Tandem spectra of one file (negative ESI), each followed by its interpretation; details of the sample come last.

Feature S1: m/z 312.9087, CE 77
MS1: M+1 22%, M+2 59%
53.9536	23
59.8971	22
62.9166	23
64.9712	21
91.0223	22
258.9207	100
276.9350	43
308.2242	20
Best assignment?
Likely inorganic or metal-containing ion. Estimated probability 0.65. It comes off at 7.9 min.

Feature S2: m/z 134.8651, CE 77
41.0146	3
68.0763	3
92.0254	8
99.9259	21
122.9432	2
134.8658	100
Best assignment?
Likely inorganic or metal-containing ion. This scan alone may not settle the call. Estimated probability 0.78. The spectrum may be mixed. It comes off at 7.9 min.

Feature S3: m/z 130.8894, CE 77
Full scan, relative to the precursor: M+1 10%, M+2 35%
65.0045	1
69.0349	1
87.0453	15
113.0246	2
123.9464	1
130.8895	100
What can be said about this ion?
No formula scored well. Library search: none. It comes off at 7.9 min.

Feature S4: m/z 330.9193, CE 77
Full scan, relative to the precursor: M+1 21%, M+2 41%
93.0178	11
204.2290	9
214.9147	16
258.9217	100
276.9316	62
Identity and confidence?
Likely inorganic or metal-containing ion. Estimated probability 0.80. It comes off at 7.9 min.

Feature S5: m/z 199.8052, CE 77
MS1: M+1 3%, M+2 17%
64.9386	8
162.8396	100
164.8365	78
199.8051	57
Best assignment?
Likely inorganic or metal-containing ion. This scan alone may not settle the call. Estimated probability 0.78. It comes off at 7.9 min.

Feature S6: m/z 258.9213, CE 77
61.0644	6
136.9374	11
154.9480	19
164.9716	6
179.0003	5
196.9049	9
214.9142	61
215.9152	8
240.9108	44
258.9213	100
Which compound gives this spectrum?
Likely inorganic or metal-containing ion. Estimated probability 0.80. It comes off at 7.9 min.

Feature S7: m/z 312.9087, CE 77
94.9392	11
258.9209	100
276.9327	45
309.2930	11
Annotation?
Likely inorganic or metal-containing ion. Estimated probability 0.65. It comes off at 7.9 min.

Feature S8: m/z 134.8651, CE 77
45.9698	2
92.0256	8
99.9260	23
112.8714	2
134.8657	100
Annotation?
Likely inorganic or metal-containing ion. Estimated probability 0.65. The spectrum may be mixed. It comes off at 7.9 min.

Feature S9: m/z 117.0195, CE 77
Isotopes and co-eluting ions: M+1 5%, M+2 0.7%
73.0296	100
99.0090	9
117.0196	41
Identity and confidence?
[M-H]- of C4H6O4; a weak lead is Succinic acid, O=C(O)CCC(=O)O or something close to it. Estimated probability 0.62. It comes off at 8.0 min.
Possible structures for C4H6O4 [M-H]- (probability): Succinic acid, O=C(O)CCC(=O)O, p=0.47 | other, p=0.53
Annotated peaks: 117.0196 C4H5O4- precursor | 99.0090 C4H3O3- (H2O lost) | 73.0296 C3H5O2- (CO2 lost)

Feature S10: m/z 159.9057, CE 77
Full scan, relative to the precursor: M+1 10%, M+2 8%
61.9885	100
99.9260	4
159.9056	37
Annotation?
Likely inorganic or metal-containing ion. This scan alone may not settle the call. Estimated probability 0.77. It comes off at 8.0 min.

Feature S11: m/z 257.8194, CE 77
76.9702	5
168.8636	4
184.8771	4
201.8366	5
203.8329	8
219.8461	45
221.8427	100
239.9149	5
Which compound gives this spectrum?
Likely inorganic or metal-containing ion. Estimated probability 0.80. It comes off at 8.0 min.

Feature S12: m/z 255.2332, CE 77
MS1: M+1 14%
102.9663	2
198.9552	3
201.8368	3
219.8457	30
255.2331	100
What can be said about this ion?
Ion formula C16H31O2-; adduct and structure open. It comes off at 8.0 min.

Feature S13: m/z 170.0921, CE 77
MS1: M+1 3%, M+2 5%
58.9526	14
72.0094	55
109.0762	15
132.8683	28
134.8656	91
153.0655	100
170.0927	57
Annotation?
Precursor loses NH3 to 153.0655. No formula scored well. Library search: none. It comes off at 8.0 min.

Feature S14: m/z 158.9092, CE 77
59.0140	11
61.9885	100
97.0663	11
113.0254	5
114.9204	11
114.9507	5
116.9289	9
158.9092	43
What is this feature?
No formula scored well. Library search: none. The spectrum may be mixed. It comes off at 8.0 min.

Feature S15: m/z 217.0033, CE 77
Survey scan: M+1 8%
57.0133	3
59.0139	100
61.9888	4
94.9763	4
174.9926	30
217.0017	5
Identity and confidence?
Precursor loses C2H2O to 174.9926. Tentative formulas, best first: C4H11O6P2- (score 0.31, explains 73%); C5H5N4O4S- (score 0.08, explains 82%). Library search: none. It comes off at 8.0 min.

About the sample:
Source: Escherichia coli
Instrument: Thermo Orbitrap Exploris 240
Strain: clinical isolate
Treatment: untreated growth control
Time: 2 h
Material: bacterial cell pellet
Project: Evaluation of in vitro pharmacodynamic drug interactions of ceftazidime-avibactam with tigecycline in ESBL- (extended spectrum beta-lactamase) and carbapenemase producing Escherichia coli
